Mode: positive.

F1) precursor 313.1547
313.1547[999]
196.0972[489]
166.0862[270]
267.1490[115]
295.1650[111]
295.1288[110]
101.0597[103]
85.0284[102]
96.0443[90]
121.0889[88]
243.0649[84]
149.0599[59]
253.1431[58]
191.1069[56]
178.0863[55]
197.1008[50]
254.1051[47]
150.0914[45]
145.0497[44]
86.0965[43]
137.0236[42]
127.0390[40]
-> Ion C18H21N2O3+, likely [M+H]+ of C18H20N2O3; structure open. Elutes at 113 s.
Peaks:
- 85.0284 C4H5O2+
- 86.0965 C5H12N+
- 96.0443 C5H6NO+
- 101.0597 C5H9O2+
- 121.0889 C8H11N+•
- 127.0390 C6H7O3+
- 137.0236 C7H5O3+
- 149.0599 C9H9O2+
- 150.0914 C9H12NO+
- 166.0862 C9H12NO2+
- 178.0863 C10H12NO2+
- 191.1069 C12H15O2+
- 196.0972 C10H14NO3+
- 267.1490 C17H19N2O+ (CH2O2 lost)
- 313.1547 C18H21N2O3+ precursor
Possible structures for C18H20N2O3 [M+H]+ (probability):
- 0.17 Phe-Phe, NC(Cc1ccccc1)C(=O)NC(Cc1ccccc1)C(=O)O
- 0.09 2-[[3-(dimethylamino)benzoyl]amino]-3-phenylpropanoic acid, CN(C)c1cccc(C(=O)NC(Cc2ccccc2)C(=O)O)c1
- 0.74 not listed

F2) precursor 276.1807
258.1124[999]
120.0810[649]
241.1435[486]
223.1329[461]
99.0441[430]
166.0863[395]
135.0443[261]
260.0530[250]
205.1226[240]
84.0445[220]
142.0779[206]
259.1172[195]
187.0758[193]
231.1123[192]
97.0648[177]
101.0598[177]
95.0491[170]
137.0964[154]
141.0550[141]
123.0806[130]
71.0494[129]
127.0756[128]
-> Composition C13H26NO5+; not identified further. A better scan would help confirm this. Elutes at 155 s.
Peaks:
- 71.0494 C4H7O+
- 95.0491 C6H7O+
- 97.0648 C6H9O+
- 99.0441 C5H7O2+
- 101.0598 C5H9O2+
- 123.0806 C8H11O+
- 127.0756 C7H11O2+
- 135.0443 C8H7O2+
- 137.0964 C9H13O+
- 141.0550 C7H9O3+
- 142.0779 C11H10+•
- 205.1226 C13H17O2+ (H9NO3 lost)
- 223.1329 C13H19O3+ (2 H2O + NH3 lost)
- 241.1435 C13H21O4+ (H2O + NH3 lost)

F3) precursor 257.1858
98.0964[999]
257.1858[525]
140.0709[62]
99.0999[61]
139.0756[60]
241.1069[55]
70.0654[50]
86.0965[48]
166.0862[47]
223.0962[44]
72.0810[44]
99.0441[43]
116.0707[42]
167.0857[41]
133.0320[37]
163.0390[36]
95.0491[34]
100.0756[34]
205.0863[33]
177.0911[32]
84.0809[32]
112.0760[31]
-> Ion C13H25N2O3+, likely [M+H]+ of C13H24N2O3; structure open. Elutes at 115 s.
Peaks:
- 70.0654 C4H8N+
- 72.0810 C4H10N+
- 86.0965 C5H12N+
- 98.0964 C6H12N+
- 99.0441 C5H7O2+
- 116.0707 C5H10NO2+
- 139.0756 C8H11O2+
- 140.0709 C7H10NO2+
- 257.1858 C13H25N2O3+ precursor

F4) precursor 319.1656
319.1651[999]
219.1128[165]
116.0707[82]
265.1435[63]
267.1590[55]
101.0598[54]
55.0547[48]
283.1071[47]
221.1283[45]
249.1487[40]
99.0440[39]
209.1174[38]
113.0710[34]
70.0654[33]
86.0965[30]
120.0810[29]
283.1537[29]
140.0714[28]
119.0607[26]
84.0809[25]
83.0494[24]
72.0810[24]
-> Ion C17H23N2O4+, likely [M+H]+ of C17H22N2O4; structure open. A better scan would help confirm this. Elutes at 139 s.
Peaks:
- 55.0547 C4H7+
- 70.0654 C4H8N+
- 72.0810 C4H10N+
- 83.0494 C5H7O+
- 84.0809 C5H10N+
- 86.0965 C5H12N+
- 99.0440 C5H7O2+
- 101.0598 C5H9O2+
- 113.0710 C5H9N2O+
- 116.0707 C5H10NO2+
- 119.0607 C7H7N2+
- 120.0810 C8H10N+
- 140.0714 C7H10NO2+
- 209.1174 C12H17O3+
- 219.1128 C12H15N2O2+
- 221.1283 C12H17N2O2+ (C5H6O2 lost)
- 249.1487 C15H21O3+ (C2H2N2O lost)
- 265.1435 C15H21O4+ (C2H2N2 lost)
- 319.1651 C17H23N2O4+ precursor

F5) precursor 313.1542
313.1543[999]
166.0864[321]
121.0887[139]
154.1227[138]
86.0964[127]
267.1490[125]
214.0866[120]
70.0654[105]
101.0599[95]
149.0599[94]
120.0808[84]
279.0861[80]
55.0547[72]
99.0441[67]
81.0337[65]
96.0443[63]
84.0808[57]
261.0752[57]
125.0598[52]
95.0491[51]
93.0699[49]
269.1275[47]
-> Ion C18H21N2O3+, likely [M+H]+ of C18H20N2O3; structure open. A better scan would help confirm this. Elutes at 149 s.
Peaks:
- 55.0547 C4H7+
- 70.0654 C4H8N+
- 81.0337 C5H5O+
- 84.0808 C5H10N+
- 86.0964 C5H12N+
- 93.0699 C7H9+
- 95.0491 C6H7O+
- 96.0443 C5H6NO+
- 99.0441 C5H7O2+
- 101.0599 C5H9O2+
- 120.0808 C8H10N+
- 121.0887 C8H11N+•
- 125.0598 C7H9O2+
- 149.0599 C9H9O2+
- 154.1227 C9H16NO+
- 166.0864 C9H12NO2+
- 214.0866 C13H12NO2+ (C5H9NO lost)
- 267.1490 C17H19N2O+ (CH2O2 lost)
- 313.1543 C18H21N2O3+ precursor
Possible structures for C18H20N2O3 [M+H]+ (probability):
- 0.38 Phe-Phe, NC(Cc1ccccc1)C(=O)NC(Cc1ccccc1)C(=O)O
- 0.62 not listed

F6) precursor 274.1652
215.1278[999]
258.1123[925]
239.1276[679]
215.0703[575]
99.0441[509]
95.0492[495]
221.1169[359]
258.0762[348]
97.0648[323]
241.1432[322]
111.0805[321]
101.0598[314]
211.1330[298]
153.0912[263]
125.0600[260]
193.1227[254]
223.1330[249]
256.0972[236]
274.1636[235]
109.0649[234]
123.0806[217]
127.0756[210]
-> Tentative composition C13H24NO5+. Elutes at 156 s.
Peaks:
- 95.0492 C6H7O+
- 97.0648 C6H9O+
- 99.0441 C5H7O2+
- 101.0598 C5H9O2+
- 109.0649 C7H9O+
- 111.0805 C7H11O+
- 123.0806 C8H11O+
- 125.0600 C7H9O2+
- 127.0756 C7H11O2+
- 153.0912 C9H13O2+
- 193.1227 C12H17O2+ (CH7NO3 lost)
- 211.1330 C12H19O3+ (CH5NO2 lost)
- 215.1278 C11H19O4+ (C2H5NO lost)
- 221.1169 C13H17O3+ (2 H2O + NH3 lost)
- 239.1276 C13H19O4+ (H2O + NH3 lost)
- 274.1636 C13H24NO5+ precursor

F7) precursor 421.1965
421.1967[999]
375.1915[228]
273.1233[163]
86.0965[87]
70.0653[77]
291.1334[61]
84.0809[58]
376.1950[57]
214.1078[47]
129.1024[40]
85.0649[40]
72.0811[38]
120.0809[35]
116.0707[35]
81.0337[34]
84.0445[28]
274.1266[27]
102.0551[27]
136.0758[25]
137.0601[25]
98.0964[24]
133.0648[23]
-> Tentative composition C21H29N2O7+. A better scan would help confirm this. Elutes at 147 s.
Peaks:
- 70.0653 C4H8N+
- 72.0811 C4H10N+
- 81.0337 C5H5O+
- 84.0445 C4H6NO+
- 84.0809 C5H10N+
- 85.0649 C5H9O+
- 86.0965 C5H12N+
- 98.0964 C6H12N+
- 102.0551 C4H8NO2+
- 116.0707 C5H10NO2+
- 120.0809 C8H10N+
- 129.1024 C6H13N2O+
- 133.0648 C9H9O+
- 136.0758 C8H10NO+
- 137.0601 C8H9O2+
- 214.1078 C10H16NO4+
- 273.1233 C15H17N2O3+
- 291.1334 C15H19N2O4+
- 375.1915 C20H27N2O5+ (CH2O2 lost)
- 421.1967 C21H29N2O7+ precursor

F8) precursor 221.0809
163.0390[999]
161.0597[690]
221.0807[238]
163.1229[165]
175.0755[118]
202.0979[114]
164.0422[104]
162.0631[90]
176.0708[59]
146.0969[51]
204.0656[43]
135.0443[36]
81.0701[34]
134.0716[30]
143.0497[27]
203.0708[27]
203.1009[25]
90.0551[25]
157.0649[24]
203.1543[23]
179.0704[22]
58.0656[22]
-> [M+H]+ of C12H12O4; best candidate, uncertain: hispolon, CC(=O)C=C(O)C=Cc1ccc(O)c(O)c1. Elutes at 115 s.
Peaks:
- 161.0597 C10H9O2+ (C2H4O2 lost)
- 163.0390 C9H7O3+ (C3H6O lost)
- 175.0755 C11H11O2+ (CH2O2 lost)
- 221.0807 C12H13O4+ precursor
Possible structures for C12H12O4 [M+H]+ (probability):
- 0.63 hispolon, CC(=O)C=C(O)C=Cc1ccc(O)c(O)c1
- 0.37 not listed

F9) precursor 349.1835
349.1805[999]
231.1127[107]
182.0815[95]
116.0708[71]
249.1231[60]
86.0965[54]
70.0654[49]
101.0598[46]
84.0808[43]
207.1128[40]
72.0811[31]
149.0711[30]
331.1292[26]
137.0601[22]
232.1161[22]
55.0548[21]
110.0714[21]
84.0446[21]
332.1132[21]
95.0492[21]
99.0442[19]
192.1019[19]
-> Small ions: 137.0601 C8H9O2+, 116.0708 C5H10NO2+, 110.0714 C5H8N3+, 101.0598 C5H9O2+, 99.0442 C5H7O2+, 95.0492 C6H7O+, 86.0965 C5H12N+, 84.0808 C5H10N+, 84.0446 C4H6NO+, 72.0811 C4H10N+, 70.0654 C4H8N+, 55.0548 C4H7+. Possible markers: 110.0714 (histidine immonium), 86.0965 (leucine or isoleucine immonium), 84.0808 (lysine or pipecolate immonium). Formula: undetermined. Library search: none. Elutes at 134 s.

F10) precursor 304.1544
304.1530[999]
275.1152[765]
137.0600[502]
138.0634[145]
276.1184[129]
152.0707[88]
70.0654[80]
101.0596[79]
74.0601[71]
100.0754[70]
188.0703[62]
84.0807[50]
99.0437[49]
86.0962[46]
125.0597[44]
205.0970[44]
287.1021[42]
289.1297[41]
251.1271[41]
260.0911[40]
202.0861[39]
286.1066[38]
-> Tentative composition C17H22NO4+. The call may need more than this one scan. Elutes at 119 s.
Peaks:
- 70.0654 C4H8N+
- 74.0601 C3H8NO+
- 84.0807 C5H10N+
- 86.0962 C5H12N+
- 99.0437 C5H7O2+
- 100.0754 C5H10NO+
- 101.0596 C5H9O2+
- 125.0597 C7H9O2+
- 137.0600 C8H9O2+
- 152.0707 C8H10NO2+
- 188.0703 C11H10NO2+
- 202.0861 C12H12NO2+
- 251.1271 C14H19O4+ (C3H3N lost)
- 260.0911 C14H14NO4+ (C3H8 lost)
- 275.1152 C15H17NO4+•
- 304.1530 C17H22NO4+ precursor
Possible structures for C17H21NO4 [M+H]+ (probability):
- 0.43 Cocaine, COC(=O)C1C(OC(=O)c2ccccc2)CC2CCC1N2C
- 0.57 not listed

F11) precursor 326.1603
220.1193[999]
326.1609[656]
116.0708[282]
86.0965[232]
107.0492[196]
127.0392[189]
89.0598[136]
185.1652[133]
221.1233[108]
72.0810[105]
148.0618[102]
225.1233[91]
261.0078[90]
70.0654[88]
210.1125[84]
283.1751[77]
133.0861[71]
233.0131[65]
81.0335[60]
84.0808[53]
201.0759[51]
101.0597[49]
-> Small ions: 148.0618 C6H6N5+, 133.0861 C6H13O3+, 127.0392 C6H7O3+, 116.0708 C5H10NO2+, 107.0492 C7H7O+, 89.0598 C4H9O2+, 86.0965 C5H12N+, 84.0808 C5H10N+, 81.0335 C5H5O+, 72.0810 C4H10N+, 70.0654 C4H8N+. Possible markers: 86.0965 (leucine or isoleucine immonium). Formula: undetermined. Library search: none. Elutes at 116 s.

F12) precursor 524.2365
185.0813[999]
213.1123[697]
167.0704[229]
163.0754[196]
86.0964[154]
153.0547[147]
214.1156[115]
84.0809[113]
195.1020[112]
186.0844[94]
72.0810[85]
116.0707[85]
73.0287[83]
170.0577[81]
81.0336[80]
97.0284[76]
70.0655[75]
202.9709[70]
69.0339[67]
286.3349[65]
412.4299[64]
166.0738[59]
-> Tentative composition C22H38NO13+. A better scan would help confirm this. Elutes at 128 s.
Peaks:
- 69.0339 C4H5O+
- 73.0287 C3H5O2+
- 81.0336 C5H5O+
- 97.0284 C5H5O2+
- 153.0547 C8H9O3+
- 163.0754 C10H11O2+
- 167.0704 C9H11O3+
- 185.0813 C9H13O4+
- 195.1020 C11H15O3+
- 213.1123 C11H17O4+

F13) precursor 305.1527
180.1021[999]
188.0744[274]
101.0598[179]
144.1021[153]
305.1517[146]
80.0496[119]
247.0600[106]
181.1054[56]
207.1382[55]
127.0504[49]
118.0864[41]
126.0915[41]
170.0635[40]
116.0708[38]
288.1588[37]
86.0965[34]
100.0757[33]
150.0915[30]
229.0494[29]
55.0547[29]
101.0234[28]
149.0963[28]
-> Ion C13H25N2O4S+, likely [M+H]+ of C13H24N2O4S; structure open. A better scan would help confirm this. Elutes at 140 s.
Peaks:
- 80.0496 C5H6N+
- 101.0598 C5H9O2+
- 118.0864 C5H12NO2+
- 126.0915 C7H12NO+
- 127.0504 C5H7N2O2+
- 144.1021 C7H14NO2+
- 180.1021 C10H14NO2+
- 188.0744 C8H14NO2S+
- 207.1382 C13H19O2+ (H6N2O2S lost)
- 305.1517 C13H25N2O4S+ precursor

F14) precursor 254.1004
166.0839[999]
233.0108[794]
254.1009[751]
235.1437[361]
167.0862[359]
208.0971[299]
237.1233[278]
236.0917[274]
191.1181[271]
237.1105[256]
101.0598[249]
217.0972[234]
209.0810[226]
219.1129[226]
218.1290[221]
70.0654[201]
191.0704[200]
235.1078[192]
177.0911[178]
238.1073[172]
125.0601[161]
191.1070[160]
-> Composition C10H17NNaO5+; not identified further. Another ion of the same compound would help confirm this. Elutes at 121 s.

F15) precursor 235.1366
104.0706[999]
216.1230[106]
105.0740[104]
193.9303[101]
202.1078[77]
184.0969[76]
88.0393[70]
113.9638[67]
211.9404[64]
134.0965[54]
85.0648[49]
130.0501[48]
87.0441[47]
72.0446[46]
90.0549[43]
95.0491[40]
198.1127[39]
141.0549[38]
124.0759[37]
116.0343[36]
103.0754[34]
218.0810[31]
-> Ion C10H20NO5+, likely [M+H]+ of C10H19NO5; structure open. The selected precursor is its M+1 isotope peak. Elutes at 113 s.
